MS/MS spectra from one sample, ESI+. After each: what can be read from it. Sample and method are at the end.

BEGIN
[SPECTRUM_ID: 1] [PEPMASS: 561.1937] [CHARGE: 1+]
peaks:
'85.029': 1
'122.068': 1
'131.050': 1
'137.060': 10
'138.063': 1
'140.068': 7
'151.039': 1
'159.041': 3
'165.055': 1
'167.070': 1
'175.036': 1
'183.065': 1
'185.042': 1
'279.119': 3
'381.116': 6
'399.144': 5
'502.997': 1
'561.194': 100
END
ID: Tentatively Olivil 4'-O-glucoside, COc1cc(C2OCC(O)(Cc3ccc(OC4OC(CO)C(O)C(O)C4O)c(OC)c3)C2CO)ccc1O or a related isomer (C26H34O12, [M+Na]+). (p = 0.64). tR 2.0 min.
Peak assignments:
  m/z 85.029 C4H5O2+
  m/z 131.050 C9H7O+
  m/z 151.039 C8H7O3+
  m/z 159.041 C8H8NaO2+
  m/z 165.055 C9H9O3+
  m/z 167.070 C9H11O3+
  m/z 175.036 C8H8NaO3+
  m/z 183.065 C9H11O4+
  m/z 185.042 C6H10NaO5+
  m/z 279.119 C13H20NaO5+
  m/z 399.144 C22H23O7+ loss of C4H11NaO5
  m/z 561.194 precursor
Chance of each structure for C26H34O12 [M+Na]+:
  0.31 Olivil 4'-O-glucoside, COc1cc(C2OCC(O)(Cc3ccc(OC4OC(CO)C(O)C(O)C4O)c(OC)c3)C2CO)ccc1O
  0.07 olivil 4-O-glucopyranoside, COc1cc(CC2(O)COC(c3ccc(OC4OC(CO)C(O)C(O)C4O)c(OC)c3)C2CO)ccc1O
  0.05 Citrusin A, COc1cc(C=CCO)ccc1OC(CO)C(O)c1ccc(OC2OC(CO)C(O)C(O)C2O)c(OC)c1
  0.57 none of these

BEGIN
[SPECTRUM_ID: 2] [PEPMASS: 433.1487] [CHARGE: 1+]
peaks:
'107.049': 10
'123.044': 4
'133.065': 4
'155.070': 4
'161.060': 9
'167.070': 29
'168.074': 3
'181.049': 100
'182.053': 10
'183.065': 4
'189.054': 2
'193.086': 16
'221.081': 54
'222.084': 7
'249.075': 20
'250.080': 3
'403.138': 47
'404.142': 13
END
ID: C22H25O9+; most likely C22H24O9 as [M+H]+. No structure assigned. (p = 0.86). tR 2.3 min.
Peak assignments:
  m/z 107.049 C7H7O+
  m/z 161.060 C10H9O2+
  m/z 167.070 C9H11O3+
  m/z 181.049 C9H9O4+
  m/z 193.086 C11H13O3+
  m/z 221.081 C12H13O4+
  m/z 249.075 C13H13O5+ loss of C9H12O4
  m/z 403.138 C21H23O8+ loss of CH2O
Chance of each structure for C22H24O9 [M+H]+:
  0.18 C=C(C(=O)c1cc(OC)c(O)c(OC)c1)C(CO)C(=O)c1cc(OC)c(O)c(OC)c1
  0.09 COc1cc(C2OC(=O)C3C(c4cc(OC)c(O)c(OC)c4)OCC23)cc(OC)c1O (in silico)
  0.73 none of these

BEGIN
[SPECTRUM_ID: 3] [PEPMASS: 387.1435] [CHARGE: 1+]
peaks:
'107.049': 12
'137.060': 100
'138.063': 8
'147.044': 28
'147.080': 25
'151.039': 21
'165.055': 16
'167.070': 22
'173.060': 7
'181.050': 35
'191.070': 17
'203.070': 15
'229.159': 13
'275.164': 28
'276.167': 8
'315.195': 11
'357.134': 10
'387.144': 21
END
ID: C21H23O7+; most likely C21H22O7 as [M+H]+. No structure assigned. (p = 0.78). tR 3.0 min.
Peak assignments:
  m/z 107.049 C7H7O+
  m/z 147.044 C9H7O2+
  m/z 147.080 C10H11O+
  m/z 151.039 C8H7O3+
  m/z 165.055 C9H9O3+
  m/z 167.070 C9H11O3+
  m/z 173.060 C11H9O2+
  m/z 181.050 C9H9O4+
  m/z 191.070 C11H11O3+ loss of C10H12O4
  m/z 203.070 C12H11O3+ loss of C9H12O4
  m/z 357.134 C20H21O6+ loss of CH2O
  m/z 387.144 precursor

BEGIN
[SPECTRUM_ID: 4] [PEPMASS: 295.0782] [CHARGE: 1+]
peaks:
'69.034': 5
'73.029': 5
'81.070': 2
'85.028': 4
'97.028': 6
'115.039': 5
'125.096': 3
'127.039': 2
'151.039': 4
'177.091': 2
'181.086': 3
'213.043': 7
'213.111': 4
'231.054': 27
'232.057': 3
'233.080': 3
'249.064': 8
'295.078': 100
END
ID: Fragments with one fitting formula: 127.039 C6H7O3+, 115.039 C5H7O3+, 97.028 C5H5O2+, 85.028 C4H5O2+, 81.070 C6H9+, 73.029 C3H5O2+, 69.034 C4H5O+. tR 2.3 min.

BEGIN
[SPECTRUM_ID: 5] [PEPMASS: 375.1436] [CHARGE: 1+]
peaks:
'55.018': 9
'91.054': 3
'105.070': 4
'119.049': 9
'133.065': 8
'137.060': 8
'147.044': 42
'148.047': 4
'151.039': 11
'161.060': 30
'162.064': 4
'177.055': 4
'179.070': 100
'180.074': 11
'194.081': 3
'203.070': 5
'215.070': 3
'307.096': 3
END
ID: C20H23O7+; most likely C20H22O7 as [M+H]+. No structure assigned. (p = 0.81). tR 2.8 min.
Peak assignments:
  m/z 55.018 C3H3O+
  m/z 105.070 C8H9+
  m/z 119.049 C8H7O+
  m/z 133.065 C9H9O+
  m/z 147.044 C9H7O2+
  m/z 151.039 C8H7O3+
  m/z 161.060 C10H9O2+
  m/z 179.070 C10H11O3+ loss of C10H12O4
  m/z 203.070 C12H11O3+ loss of C8H12O4

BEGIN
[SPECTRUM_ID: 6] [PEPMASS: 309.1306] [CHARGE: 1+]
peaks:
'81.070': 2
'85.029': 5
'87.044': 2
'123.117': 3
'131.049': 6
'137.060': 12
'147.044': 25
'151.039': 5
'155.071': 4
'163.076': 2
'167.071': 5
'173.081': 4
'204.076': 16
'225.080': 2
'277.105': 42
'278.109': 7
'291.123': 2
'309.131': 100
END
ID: Tentative composition C14H22NaO6+. (p = 0.59). tR 2.2 min.
Peak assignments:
  m/z 81.070 C6H9+
  m/z 85.029 C4H5O2+
  m/z 87.044 C4H7O2+
  m/z 123.117 C9H15+ loss of C5H7NaO6
  m/z 131.049 C9H7O+ loss of C5H15NaO5
  m/z 147.044 C9H7O2+ loss of C5H15NaO4
  m/z 151.039 C8H7O3+ loss of C6H15NaO3
  m/z 155.071 C8H11O3+ loss of C6H11NaO3
  m/z 163.076 C10H11O2+ loss of C4H11NaO4
  m/z 167.071 C9H11O3+ loss of C5H11NaO3
  m/z 173.081 C8H13O4+ loss of C6H9NaO2
  m/z 204.076 C10H13NaO3+•
  m/z 277.105 C13H18NaO5+ loss of CH4O
  m/z 309.131 precursor

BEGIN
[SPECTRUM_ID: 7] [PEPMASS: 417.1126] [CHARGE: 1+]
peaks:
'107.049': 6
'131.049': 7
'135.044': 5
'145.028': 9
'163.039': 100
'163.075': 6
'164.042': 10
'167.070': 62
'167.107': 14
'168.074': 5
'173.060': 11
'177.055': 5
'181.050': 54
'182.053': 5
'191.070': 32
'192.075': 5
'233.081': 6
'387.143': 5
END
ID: Candidate ion formulas, none certain: C16H21N2O11+, score 0.65. If right, neutral C16H20N2O11, [M+H]+. Under C16H21N2O11+: peaks explained: 233.081 C13H13O4+, 191.070 C11H11O3+, 181.050 C9H9O4+, 177.055 C10H9O3+, 173.060 C11H9O2+, 167.107 C10H15O2+, 167.070 C9H11O3+, 163.075 C10H11O2+, 163.039 C9H7O3+, 145.028 C9H5O2+, 135.044 C8H7O2+, 131.049 C9H7O+, 107.049 C7H7O+. tR 3.1 min.

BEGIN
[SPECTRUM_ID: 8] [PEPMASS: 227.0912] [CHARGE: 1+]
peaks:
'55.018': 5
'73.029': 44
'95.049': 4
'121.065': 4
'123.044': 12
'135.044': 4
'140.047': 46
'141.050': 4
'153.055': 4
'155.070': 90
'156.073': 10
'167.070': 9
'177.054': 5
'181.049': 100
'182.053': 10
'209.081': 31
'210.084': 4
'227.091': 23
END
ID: [M+H]+ of C11H14O5, probably COc1cc(C(=O)CCO)cc(OC)c1O. (p = 0.73). tR 2.0 min.
Peak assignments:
  m/z 55.018 C3H3O+ loss of C8H12O4
  m/z 73.029 C3H5O2+ loss of C8H10O3
  m/z 123.044 C7H7O2+ loss of C4H8O3
  m/z 140.047 C7H8O3+•
  m/z 153.055 C8H9O3+ (*c1cc(OC)c(O)c(OC)c1)
  m/z 155.070 C8H11O3+ (*c1cc(OC)c(O)c(OC)c1)
  m/z 167.070 C9H11O3+ loss of C2H4O2
  m/z 177.054 C10H9O3+ loss of CH6O2
  m/z 181.049 C9H9O4+ loss of C2H6O
  m/z 209.081 C11H13O4+ loss of H2O
  m/z 227.091 precursor
Chance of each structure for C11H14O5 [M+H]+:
  0.73 COc1cc(C(=O)CCO)cc(OC)c1O
  0.27 none of these

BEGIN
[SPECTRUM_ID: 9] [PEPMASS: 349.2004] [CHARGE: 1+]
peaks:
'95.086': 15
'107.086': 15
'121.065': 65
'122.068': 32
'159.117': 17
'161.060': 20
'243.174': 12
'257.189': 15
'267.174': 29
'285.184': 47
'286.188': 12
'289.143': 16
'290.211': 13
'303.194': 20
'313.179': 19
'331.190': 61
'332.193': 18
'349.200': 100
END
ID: Composition C20H29O5+; not identified further. This scan alone may not settle the call. (p = 0.98). tR 3.3 min.
Peak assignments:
  m/z 95.086 C7H11+
  m/z 107.086 C8H11+
  m/z 159.117 C12H15+ loss of C8H14O5
  m/z 161.060 C10H9O2+ loss of C10H20O3
  m/z 243.174 C17H23O+ loss of C3H6O4
  m/z 257.189 C18H25O+ loss of C2H4O4
  m/z 267.174 C19H23O+ loss of CH6O4
  m/z 285.184 C19H25O2+ loss of CH2O2 + H2O
  m/z 289.143 C17H21O4+ loss of C3H8O
  m/z 303.194 C19H27O3+ loss of CH2O2
  m/z 313.179 C20H25O3+ loss of 2 H2O
  m/z 331.190 C20H27O4+ loss of H2O
  m/z 349.200 precursor

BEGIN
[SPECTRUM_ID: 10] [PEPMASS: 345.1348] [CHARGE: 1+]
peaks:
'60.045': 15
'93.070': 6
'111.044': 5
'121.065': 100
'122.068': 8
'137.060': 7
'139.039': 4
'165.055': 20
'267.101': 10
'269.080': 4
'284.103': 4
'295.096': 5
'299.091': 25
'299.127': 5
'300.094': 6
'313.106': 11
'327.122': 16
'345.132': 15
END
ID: C19H21O6+; most likely C19H20O6 as [M+H]+. No structure assigned. (p = 0.82). tR 3.2 min.
Peak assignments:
  m/z 93.070 C7H9+
  m/z 111.044 C6H7O2+
  m/z 139.039 C7H7O3+
  m/z 165.055 C9H9O3+ loss of C10H12O3
  m/z 267.101 C17H15O3+ loss of C2H6O3
  m/z 269.080 C16H13O4+ loss of C3H8O2
  m/z 295.096 C18H15O4+ loss of CH6O2
  m/z 299.091 C17H15O5+ loss of C2H6O
  m/z 299.127 C18H19O4+ loss of CH2O2
  m/z 313.106 C18H17O5+ loss of CH4O
  m/z 327.122 C19H19O5+ loss of H2O
  m/z 345.132 precursor

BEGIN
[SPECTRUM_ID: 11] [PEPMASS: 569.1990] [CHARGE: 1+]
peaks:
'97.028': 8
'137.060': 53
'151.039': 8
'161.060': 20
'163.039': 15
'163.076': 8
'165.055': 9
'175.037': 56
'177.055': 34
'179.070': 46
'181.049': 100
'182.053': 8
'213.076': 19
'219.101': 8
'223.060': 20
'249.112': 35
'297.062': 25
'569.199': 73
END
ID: Tentative composition C28H34NaO11+. This scan alone may not settle the call. (p = 0.61). tR 2.2 min.
Peak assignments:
  m/z 97.028 C5H5O2+
  m/z 151.039 C8H7O3+
  m/z 161.060 C10H9O2+
  m/z 163.039 C9H7O3+
  m/z 163.076 C10H11O2+
  m/z 165.055 C9H9O3+
  m/z 175.037 C8H8NaO3+
  m/z 177.055 C10H9O3+
  m/z 179.070 C10H11O3+
  m/z 181.049 C9H9O4+
  m/z 213.076 C10H13O5+
  m/z 219.101 C13H15O3+
  m/z 223.060 C11H11O5+
  m/z 249.112 C14H17O4+
  m/z 297.062 C13H13O8+
  m/z 569.199 precursor

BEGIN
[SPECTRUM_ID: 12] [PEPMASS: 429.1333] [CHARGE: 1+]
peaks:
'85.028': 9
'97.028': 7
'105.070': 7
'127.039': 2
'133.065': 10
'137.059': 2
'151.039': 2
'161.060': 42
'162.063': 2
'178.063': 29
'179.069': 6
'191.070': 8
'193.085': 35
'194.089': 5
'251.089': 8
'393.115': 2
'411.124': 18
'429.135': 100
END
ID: Precursor loses H2O to 411.124. Fragments with one fitting formula: 105.070 C8H9+, 97.028 C5H5O2+, 85.028 C4H5O2+. tR 2.0 min.

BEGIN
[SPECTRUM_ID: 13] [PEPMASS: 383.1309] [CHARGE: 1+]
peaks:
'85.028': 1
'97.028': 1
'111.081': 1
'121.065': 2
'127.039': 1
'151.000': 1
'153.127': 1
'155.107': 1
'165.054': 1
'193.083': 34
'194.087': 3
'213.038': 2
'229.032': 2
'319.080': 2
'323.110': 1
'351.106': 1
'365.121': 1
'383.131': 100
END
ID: Tentative composition C16H24NaO9+. (p = 0.89). tR 1.9 min.
Peak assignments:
  m/z 193.083 C9H14NaO3+ loss of C7H10O6
  m/z 213.038 C7H10NaO6+ loss of C9H14O3
  m/z 229.032 C7H10NaO7+ loss of C9H14O2
  m/z 383.131 precursor

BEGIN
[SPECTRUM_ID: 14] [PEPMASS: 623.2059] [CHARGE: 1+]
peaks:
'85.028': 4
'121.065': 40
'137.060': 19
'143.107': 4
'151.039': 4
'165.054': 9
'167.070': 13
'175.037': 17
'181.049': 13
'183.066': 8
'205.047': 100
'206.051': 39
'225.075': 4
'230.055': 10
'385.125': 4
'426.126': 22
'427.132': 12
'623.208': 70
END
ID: C31H36NaO12+; most likely C31H36O12 as [M+Na]+. No structure assigned. This scan alone may not settle the call. (p = 0.76). tR 3.2 min.
Peak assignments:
  m/z 151.039 C8H7O3+
  m/z 165.054 C9H9O3+
  m/z 167.070 C9H11O3+
  m/z 175.037 C8H8NaO3+
  m/z 181.049 C9H9O4+
  m/z 183.066 C9H11O4+
  m/z 205.047 C9H10NaO4+
  m/z 225.075 C11H13O5+
  m/z 385.125 C19H22NaO7+
  m/z 426.126 C21H23NaO8+•
  m/z 623.208 precursor

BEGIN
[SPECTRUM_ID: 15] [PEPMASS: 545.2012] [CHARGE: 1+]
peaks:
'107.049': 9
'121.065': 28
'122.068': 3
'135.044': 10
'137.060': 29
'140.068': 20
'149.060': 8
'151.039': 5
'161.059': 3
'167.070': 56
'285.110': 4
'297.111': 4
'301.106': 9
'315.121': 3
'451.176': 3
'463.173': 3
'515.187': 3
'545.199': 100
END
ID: C28H33O11+; most likely C28H32O11 as [M+H]+. No structure assigned. (p = 0.74). tR 2.7 min.
Peak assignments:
  m/z 107.049 C7H7O+
  m/z 135.044 C8H7O2+
  m/z 149.060 C9H9O2+
  m/z 151.039 C8H7O3+
  m/z 161.059 C10H9O2+
  m/z 167.070 C9H11O3+
  m/z 297.111 C18H17O4+
  m/z 301.106 C17H17O5+
  m/z 315.121 C18H19O5+
  m/z 451.176 C26H27O7+ loss of C2H6O4
  m/z 463.173 C27H27O7+ loss of CH6O4
  m/z 545.199 precursor

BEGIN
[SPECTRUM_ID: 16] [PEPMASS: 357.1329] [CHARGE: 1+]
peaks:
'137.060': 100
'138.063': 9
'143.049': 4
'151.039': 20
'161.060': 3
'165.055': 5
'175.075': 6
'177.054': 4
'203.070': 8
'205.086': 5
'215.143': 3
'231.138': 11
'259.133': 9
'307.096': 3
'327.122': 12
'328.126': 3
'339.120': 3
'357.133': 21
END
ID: Composition C20H21O6+; not identified further. This scan alone may not settle the call. (p = 0.98). tR 2.9 min.
Peak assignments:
  m/z 143.049 C10H7O+
  m/z 151.039 C8H7O3+
  m/z 165.055 C9H9O3+ loss of C11H12O3
  m/z 175.075 C11H11O2+ loss of C9H10O4
  m/z 177.054 C10H9O3+ loss of C10H12O3
  m/z 203.070 C12H11O3+ loss of C8H10O3
  m/z 205.086 C12H13O3+ loss of C8H8O3
  m/z 259.133 C16H19O3+ loss of C4H2O3
  m/z 327.122 C19H19O5+ loss of CH2O
  m/z 357.133 precursor

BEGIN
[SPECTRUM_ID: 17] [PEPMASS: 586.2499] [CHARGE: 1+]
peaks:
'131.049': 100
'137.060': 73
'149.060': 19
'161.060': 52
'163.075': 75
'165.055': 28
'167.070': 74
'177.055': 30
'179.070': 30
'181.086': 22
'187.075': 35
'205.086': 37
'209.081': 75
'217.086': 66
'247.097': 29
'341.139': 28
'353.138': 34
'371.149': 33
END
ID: Tentatively COc1cc(C=CCO)ccc1OC(CO)C(OC1OC(CO)C(O)C(O)C1O)c1cc(OC)c(O)c(OC)c1 or a related isomer (C27H36O13, [M+NH4]+). (p = 0.52). tR 2.1 min.
Peak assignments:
  m/z 131.049 C9H7O+
  m/z 149.060 C9H9O2+
  m/z 161.060 C10H9O2+
  m/z 163.075 C10H11O2+
  m/z 165.055 C9H9O3+
  m/z 167.070 C9H11O3+
  m/z 177.055 C10H9O3+
  m/z 179.070 C10H11O3+
  m/z 181.086 C10H13O3+
  m/z 187.075 C12H11O2+
  m/z 205.086 C12H13O3+
  m/z 209.081 C11H13O4+
  m/z 217.086 C13H13O3+
  m/z 247.097 C14H15O4+
Chance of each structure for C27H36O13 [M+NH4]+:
  0.15 COc1cc(C=CCO)ccc1OC(CO)C(OC1OC(CO)C(O)C(O)C1O)c1cc(OC)c(O)c(OC)c1
  0.07 COc1cc(C=CCO)ccc1OC(CO)C(O)c1cc(OC)c(OC2OC(CO)C(O)C(O)C2O)c(OC)c1
  0.04 Guaiacylglycerol beta-sinapyl ether 7-O-glucoside, COc1cc(C(OC2OC(CO)C(O)C(O)C2O)C(CO)Oc2c(OC)cc(C=CCO)cc2OC)ccc1O
  0.03 Citrusin B, COc1cc(C(O)C(CO)Oc2c(OC)cc(C=CCO)cc2OC)ccc1OC1OC(CO)C(O)C(O)C1O
  0.71 none of these

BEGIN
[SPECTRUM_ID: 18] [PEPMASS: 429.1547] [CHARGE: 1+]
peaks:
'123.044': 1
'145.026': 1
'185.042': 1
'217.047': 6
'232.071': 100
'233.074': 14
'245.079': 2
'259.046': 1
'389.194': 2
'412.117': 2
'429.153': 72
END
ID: No confident match or formula. tR 2.8 min.

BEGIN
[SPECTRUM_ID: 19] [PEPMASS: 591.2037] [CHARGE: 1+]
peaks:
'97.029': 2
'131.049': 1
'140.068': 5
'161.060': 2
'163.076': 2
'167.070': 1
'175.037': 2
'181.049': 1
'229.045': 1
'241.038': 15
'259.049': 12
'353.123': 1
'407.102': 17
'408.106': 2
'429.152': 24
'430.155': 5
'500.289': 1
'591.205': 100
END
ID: Tentative composition C27H36NaO13+. This scan alone may not settle the call. tR 1.9 min.

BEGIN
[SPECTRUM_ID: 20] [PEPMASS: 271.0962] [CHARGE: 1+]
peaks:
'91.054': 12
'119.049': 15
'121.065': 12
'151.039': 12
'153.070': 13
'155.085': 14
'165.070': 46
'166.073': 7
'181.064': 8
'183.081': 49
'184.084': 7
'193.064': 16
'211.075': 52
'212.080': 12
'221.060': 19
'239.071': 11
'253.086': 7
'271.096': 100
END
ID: Tentatively COc1cc(C=Cc2ccc(O)c(C=O)c2)ccc1O or a related isomer (C16H14O4, [M+H]+). (p = 0.50). tR 2.9 min.
Peak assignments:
  m/z 91.054 C7H7+ loss of C9H8O4
  m/z 119.049 C8H7O+ loss of C8H8O3
  m/z 151.039 C8H7O3+ loss of C8H8O
  m/z 153.070 C12H9+ loss of C4H6O4
  m/z 155.085 C12H11+ loss of C4H4O4
  m/z 165.070 C13H9+ loss of C3H6O4
  m/z 181.064 C13H9O+ loss of C3H6O3
  m/z 183.081 C13H11O+ loss of C3H4O3
  m/z 193.064 C14H9O+ loss of C2H6O3
  m/z 211.075 C14H11O2+ loss of C2H4O2
  m/z 221.060 C15H9O2+ loss of CH6O2
  m/z 239.071 C15H11O3+ loss of CH4O
  m/z 253.086 C16H13O3+ loss of H2O
  m/z 271.096 precursor
Chance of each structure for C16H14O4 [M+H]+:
  0.12 COc1cc(C=Cc2ccc(O)c(C=O)c2)ccc1O
  0.05 COc1cc(C=Cc2ccc(O)cc2)cc(C=O)c1O (in silico)
  0.83 none of these

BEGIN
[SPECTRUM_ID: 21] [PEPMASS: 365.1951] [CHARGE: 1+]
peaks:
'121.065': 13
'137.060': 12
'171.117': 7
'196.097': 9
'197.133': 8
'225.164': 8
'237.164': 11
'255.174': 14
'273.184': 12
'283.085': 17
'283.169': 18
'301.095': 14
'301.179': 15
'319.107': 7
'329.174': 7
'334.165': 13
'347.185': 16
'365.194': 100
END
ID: C20H29O6+; most likely C20H28O6 as [M+H]+. No structure assigned. (p = 0.74). tR 2.8 min.
Peak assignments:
  m/z 171.117 C13H15+ loss of C7H14O6
  m/z 197.133 C15H17+ loss of C5H12O6
  m/z 225.164 C17H21+ loss of C3H8O6
  m/z 237.164 C18H21+ loss of C2H8O6
  m/z 255.174 C18H23O+ loss of C2H6O5
  m/z 273.184 C18H25O2+ loss of C2H4O4
  m/z 283.169 C19H23O2+ loss of CH6O4
  m/z 301.179 C19H25O3+ loss of CH2O2 + H2O
  m/z 329.174 C20H25O4+ loss of 2 H2O
  m/z 347.185 C20H27O5+ loss of H2O
  m/z 365.194 precursor

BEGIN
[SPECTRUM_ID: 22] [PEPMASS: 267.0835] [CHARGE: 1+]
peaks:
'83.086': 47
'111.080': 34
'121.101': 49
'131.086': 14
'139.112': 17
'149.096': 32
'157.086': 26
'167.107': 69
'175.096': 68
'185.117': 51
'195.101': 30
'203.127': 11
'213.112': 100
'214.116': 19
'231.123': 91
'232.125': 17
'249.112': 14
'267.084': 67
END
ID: Tentative composition C11H16NaO6+. This scan alone may not settle the call. (p = 0.79). tR 2.3 min.
Peak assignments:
  m/z 83.086 C6H11+ loss of C5H5NaO6
  m/z 111.080 C7H11O+ loss of C4H5NaO5
  m/z 121.101 C9H13+ loss of C2H3NaO6
  m/z 131.086 C10H11+ loss of CH5NaO6
  m/z 139.112 C9H15O+ loss of C2HNaO5
  m/z 149.096 C10H13O+ loss of CH3NaO5
  m/z 157.086 C8H13O3+ loss of C3H3NaO3
  m/z 175.096 C8H15O4+ loss of C3HNaO2
  m/z 267.084 precursor

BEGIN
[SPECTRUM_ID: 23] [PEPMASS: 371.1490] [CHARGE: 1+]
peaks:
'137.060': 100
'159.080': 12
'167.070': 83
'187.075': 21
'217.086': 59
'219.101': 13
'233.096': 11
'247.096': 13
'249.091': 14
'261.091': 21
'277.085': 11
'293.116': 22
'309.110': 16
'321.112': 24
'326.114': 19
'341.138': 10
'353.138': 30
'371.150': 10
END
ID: Likely Medioresil, COc1cc(C2OCC3C(c4cc(OC)c(O)c(OC)c4)OCC23)ccc1O or a close isomer (C21H24O7, [M+H-H2O]+). (p = 0.83). tR 2.5 min.
Peak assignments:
  m/z 159.080 C11H11O+
  m/z 167.070 C9H11O3+
  m/z 187.075 C12H11O2+ loss of C9H12O4
  m/z 217.086 C13H13O3+ loss of C8H10O3
  m/z 219.101 C13H15O3+ loss of C8H8O3
  m/z 233.096 C17H13O+ loss of C4H10O5
  m/z 247.096 C14H15O4+ loss of C7H8O2
  m/z 249.091 C17H13O2+ loss of C4H10O4
  m/z 261.091 C18H13O2+ loss of C3H10O4
  m/z 277.085 C18H13O3+ loss of C3H10O3
  m/z 293.116 C19H17O3+ loss of C2H6O3
  m/z 321.112 C20H17O4+ loss of CH6O2
  m/z 326.114 C19H18O5+•
  m/z 341.138 C20H21O5+ loss of CH2O
  m/z 353.138 C21H21O5+ loss of H2O
  m/z 371.150 precursor
Chance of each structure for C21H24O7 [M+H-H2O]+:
  0.29 Medioresil, COc1cc(C2OCC3C(c4cc(OC)c(O)c(OC)c4)OCC23)ccc1O
  0.71 none of these

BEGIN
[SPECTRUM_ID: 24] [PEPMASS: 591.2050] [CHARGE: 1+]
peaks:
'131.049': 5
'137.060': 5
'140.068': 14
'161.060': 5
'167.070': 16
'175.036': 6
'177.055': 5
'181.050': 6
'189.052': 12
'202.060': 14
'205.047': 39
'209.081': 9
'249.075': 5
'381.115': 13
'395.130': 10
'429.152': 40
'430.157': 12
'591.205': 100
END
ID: Tentatively Citrusin B, COc1cc(C(O)C(CO)Oc2c(OC)cc(C=CCO)cc2OC)ccc1OC1OC(CO)C(O)C(O)C1O or a related isomer (C27H36O13, [M+Na]+). (p = 0.50). tR 2.1 min.
Peak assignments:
  m/z 131.049 C9H7O+
  m/z 161.060 C10H9O2+
  m/z 167.070 C9H11O3+
  m/z 175.036 C8H8NaO3+
  m/z 177.055 C10H9O3+
  m/z 181.050 C9H9O4+
  m/z 189.052 C9H10NaO3+
  m/z 202.060 C10H11NaO3+•
  m/z 205.047 C9H10NaO4+
  m/z 209.081 C11H13O4+
  m/z 249.075 C13H13O5+
  m/z 381.115 C16H22NaO9+
  m/z 395.130 C17H24NaO9+ loss of C10H12O4
  m/z 429.152 C21H26NaO8+ loss of C6H10O5
  m/z 591.205 precursor

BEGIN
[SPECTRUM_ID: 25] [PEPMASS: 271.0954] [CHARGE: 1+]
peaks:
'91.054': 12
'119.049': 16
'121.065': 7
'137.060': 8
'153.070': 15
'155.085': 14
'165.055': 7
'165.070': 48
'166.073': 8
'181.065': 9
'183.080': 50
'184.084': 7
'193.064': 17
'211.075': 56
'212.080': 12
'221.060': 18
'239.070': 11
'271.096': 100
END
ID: Tentatively COc1cc(C=Cc2ccc(O)c(C=O)c2)ccc1O or a related isomer (C16H14O4, [M+H]+). (p = 0.50). tR 2.4 min.
Peak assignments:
  m/z 91.054 C7H7+ loss of C9H8O4
  m/z 119.049 C8H7O+ loss of C8H8O3
  m/z 153.070 C12H9+ loss of C4H6O4
  m/z 155.085 C12H11+ loss of C4H4O4
  m/z 165.055 C9H9O3+ loss of C7H6O
  m/z 165.070 C13H9+ loss of C3H6O4
  m/z 181.065 C13H9O+ loss of C3H6O3
  m/z 183.080 C13H11O+ loss of C3H4O3
  m/z 193.064 C14H9O+ loss of C2H6O3
  m/z 211.075 C14H11O2+ loss of C2H4O2
  m/z 221.060 C15H9O2+ loss of CH6O2
  m/z 239.070 C15H11O3+ loss of CH4O
  m/z 271.096 precursor
Chance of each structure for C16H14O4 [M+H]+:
  0.12 COc1cc(C=Cc2ccc(O)c(C=O)c2)ccc1O
  0.05 COc1cc(C=Cc2ccc(O)cc2)cc(C=O)c1O (in silico)
  0.83 none of these

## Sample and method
Source: Mus musculus
Mass spectrometer: Q Exactive
Study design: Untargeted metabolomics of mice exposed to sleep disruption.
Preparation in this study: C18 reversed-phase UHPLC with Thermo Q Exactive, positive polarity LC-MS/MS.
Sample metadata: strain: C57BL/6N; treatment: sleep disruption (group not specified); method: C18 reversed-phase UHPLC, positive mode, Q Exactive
Study: ONR MouseStudy
